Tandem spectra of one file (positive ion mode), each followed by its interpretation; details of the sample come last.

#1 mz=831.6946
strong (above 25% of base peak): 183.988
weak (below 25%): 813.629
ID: Ion formula probably C47H96N2O7P+. A better scan would help confirm this. Eluted at 1353 s.

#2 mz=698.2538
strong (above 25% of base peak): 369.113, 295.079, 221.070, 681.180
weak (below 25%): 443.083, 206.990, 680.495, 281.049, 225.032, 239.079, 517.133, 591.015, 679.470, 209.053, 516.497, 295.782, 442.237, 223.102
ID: Reads as siloxane background ion. A better scan would help confirm this. Eluted at 1381 s.

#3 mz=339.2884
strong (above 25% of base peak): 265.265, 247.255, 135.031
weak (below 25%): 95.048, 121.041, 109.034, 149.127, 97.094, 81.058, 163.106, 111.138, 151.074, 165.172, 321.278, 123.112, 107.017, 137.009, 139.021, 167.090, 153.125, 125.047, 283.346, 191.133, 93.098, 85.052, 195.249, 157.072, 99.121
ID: Ion formula C21H39O3+; adduct and structure open. A better scan would help confirm this. Some main peaks are unassigned, so the spectrum may be mixed. Eluted at 1400 s.

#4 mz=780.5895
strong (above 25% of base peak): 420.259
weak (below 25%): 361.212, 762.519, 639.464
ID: Ion formula C45H83NO7P+; adduct and structure open. A better scan would help confirm this. Eluted at 1381 s.

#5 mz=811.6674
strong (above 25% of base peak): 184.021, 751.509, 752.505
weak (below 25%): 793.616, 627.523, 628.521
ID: Ion formula probably C47H92N2O6P+. A better scan would help confirm this. Some main peaks are unassigned, so the spectrum may be mixed. Eluted at 1352 s.

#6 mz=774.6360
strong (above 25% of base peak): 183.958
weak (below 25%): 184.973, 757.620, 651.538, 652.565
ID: Ion formula probably C44H89NO7P+. A better scan would help confirm this. Some main peaks are unassigned, so the spectrum may be mixed. Eluted at 1377 s.

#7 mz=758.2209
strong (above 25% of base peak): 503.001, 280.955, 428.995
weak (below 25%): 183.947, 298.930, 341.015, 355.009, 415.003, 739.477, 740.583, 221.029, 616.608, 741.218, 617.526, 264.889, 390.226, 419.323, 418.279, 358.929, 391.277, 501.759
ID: Reads as siloxane background ion. A better scan would help confirm this. Eluted at 1374 s.

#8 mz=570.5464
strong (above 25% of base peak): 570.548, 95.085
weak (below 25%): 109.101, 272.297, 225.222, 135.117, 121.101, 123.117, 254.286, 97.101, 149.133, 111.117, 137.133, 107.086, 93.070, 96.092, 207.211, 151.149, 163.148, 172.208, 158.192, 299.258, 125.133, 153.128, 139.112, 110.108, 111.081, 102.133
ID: Ion formula probably C35H72NO4+. A better scan would help confirm this. Eluted at 1358 s.
Fragment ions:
570.548 = C35H72NO4+ precursor
299.258 = C18H35O3+
225.222 = C15H29O+
207.211 = C15H27+
163.148 = C12H19+
153.128 = C10H17O+
151.149 = C11H19+
149.133 = C11H17+
139.112 = C9H15O+
137.133 = C10H17+
135.117 = C10H15+
125.133 = C9H17+
123.117 = C9H15+
121.101 = C9H13+
111.117 = C8H15+
111.081 = C7H11O+
109.101 = C8H13+
107.086 = C8H11+
97.101 = C7H13+
95.085 = C7H11+
93.070 = C7H9+

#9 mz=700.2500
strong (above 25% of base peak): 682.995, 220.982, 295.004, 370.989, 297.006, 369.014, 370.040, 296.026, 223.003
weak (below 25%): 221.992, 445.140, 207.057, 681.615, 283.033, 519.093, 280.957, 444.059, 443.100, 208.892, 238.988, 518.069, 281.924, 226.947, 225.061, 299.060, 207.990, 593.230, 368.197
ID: Reads as siloxane background ion. A better scan would help confirm this. Eluted at 1383 s.

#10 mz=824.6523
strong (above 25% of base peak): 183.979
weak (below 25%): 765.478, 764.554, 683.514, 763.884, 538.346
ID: Ion formula probably C48H91NO7P+. Class: Glycerophospholipids. A better scan would help confirm this. Eluted at 1375 s.

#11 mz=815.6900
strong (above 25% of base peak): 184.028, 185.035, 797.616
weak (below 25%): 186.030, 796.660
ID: Tentatively the lipid SM 42:2;O2 (C47H93N2O6P, [M+H]+). The selected precursor is its M+2 isotope peak. Eluted at 1406 s.

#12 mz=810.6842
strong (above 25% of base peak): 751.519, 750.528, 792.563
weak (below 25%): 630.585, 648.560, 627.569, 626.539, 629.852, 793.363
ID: Ion formula probably C48H92NO8+. A better scan would help confirm this. Some main peaks are unassigned, so the spectrum may be mixed. Eluted at 1409 s.

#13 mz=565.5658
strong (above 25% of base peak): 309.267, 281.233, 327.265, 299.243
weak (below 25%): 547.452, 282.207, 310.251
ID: Ion formula C36H73N2O2+; adduct and structure open. A better scan would help confirm this. Eluted at 1368 s.

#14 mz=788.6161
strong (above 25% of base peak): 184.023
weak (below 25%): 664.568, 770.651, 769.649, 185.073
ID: Ion formula probably C44H87NO8P+. Eluted at 1368 s.

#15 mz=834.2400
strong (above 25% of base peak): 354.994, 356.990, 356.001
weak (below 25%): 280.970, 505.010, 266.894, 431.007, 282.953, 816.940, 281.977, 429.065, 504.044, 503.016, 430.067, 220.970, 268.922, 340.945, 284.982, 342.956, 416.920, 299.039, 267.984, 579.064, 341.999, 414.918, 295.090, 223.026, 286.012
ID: Reads as siloxane background ion. A better scan would help confirm this. Eluted at 1404 s.

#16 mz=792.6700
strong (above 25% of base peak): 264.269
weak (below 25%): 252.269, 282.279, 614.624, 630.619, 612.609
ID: Likely the lipid HexCer 42:2;O2 (C48H91NO8, [M+H-H2O]+). Eluted at 1408 s.
Fragment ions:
614.624 = C42H80NO+ (loss of C6H10O6)
282.279 = C18H36NO+
264.269 = C18H34N+
252.269 = C17H34N+

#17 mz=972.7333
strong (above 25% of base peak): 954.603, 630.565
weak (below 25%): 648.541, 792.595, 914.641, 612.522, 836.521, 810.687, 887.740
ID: Ion formula probably C54H102NO13+. A better scan would help confirm this. Some main peaks are unassigned, so the spectrum may be mixed. Eluted at 1378 s.

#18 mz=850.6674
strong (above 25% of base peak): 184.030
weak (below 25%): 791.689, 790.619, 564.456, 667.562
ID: Ion formula C50H93NO7P+; adduct and structure open. A better scan would help confirm this. Eluted at 1373 s.

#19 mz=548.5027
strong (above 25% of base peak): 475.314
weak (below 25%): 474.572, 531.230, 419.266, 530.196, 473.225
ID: Ion formula C35H66NO3+; adduct and structure open. A better scan would help confirm this. Some main peaks are unassigned, so the spectrum may be mixed. Eluted at 1401 s.

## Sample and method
Organism: Homo sapiens
MS platform: LTQ Velos ETD
Material: blood plasma
Clinical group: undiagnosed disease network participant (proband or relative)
Method: LC-MS/MS lipidomics positive mode
Title: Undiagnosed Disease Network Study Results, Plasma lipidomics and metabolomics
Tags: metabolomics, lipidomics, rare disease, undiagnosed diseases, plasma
